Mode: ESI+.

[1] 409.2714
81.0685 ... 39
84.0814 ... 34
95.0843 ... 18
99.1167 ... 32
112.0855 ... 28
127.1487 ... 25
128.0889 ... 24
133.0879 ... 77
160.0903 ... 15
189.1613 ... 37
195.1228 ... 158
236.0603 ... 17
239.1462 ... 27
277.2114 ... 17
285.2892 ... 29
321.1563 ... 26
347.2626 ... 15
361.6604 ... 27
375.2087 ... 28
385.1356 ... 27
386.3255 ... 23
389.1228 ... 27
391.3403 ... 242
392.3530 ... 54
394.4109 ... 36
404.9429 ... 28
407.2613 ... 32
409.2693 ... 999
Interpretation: Low-mass fragments fit 112.0855 C5H10N3+, 99.1167 C7H15+, 95.0843 C7H11+. Formula: undetermined. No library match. Retention time: 445 s.

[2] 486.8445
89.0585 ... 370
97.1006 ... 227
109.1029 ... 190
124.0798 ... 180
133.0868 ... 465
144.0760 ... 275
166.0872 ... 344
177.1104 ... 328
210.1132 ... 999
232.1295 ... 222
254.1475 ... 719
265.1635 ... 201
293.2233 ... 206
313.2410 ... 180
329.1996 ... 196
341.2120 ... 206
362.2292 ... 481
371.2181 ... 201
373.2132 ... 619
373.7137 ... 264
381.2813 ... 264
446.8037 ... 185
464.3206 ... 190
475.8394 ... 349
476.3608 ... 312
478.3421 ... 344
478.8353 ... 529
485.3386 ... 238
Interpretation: Low-mass fragments fit 144.0760 C5H10N3O2+, 97.1006 C7H13+, 89.0585 C4H9O2+. Formula: undetermined. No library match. Retention time: 447 s.

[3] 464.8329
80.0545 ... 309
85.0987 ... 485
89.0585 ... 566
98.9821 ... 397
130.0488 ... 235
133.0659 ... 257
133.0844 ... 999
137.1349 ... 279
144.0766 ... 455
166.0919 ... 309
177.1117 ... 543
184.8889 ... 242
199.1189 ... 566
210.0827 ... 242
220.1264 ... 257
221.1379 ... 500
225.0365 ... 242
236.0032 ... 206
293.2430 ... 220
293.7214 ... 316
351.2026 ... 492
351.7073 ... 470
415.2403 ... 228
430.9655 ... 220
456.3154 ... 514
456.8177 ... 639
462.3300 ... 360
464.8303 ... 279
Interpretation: Low-mass fragments fit 130.0488 C5H8NO3+, 89.0585 C4H9O2+. Formula: undetermined. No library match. Retention time: 448 s.

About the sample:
Organism or sample type: Homo sapiens
Mass spectrometer: maXis
Study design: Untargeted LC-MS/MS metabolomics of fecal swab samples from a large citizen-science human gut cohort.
Clinical group: unhealthy (not otherwise specified)
Extract: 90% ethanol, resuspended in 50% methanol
Material: feces
Data set: AmericanGut3K dataset
Repository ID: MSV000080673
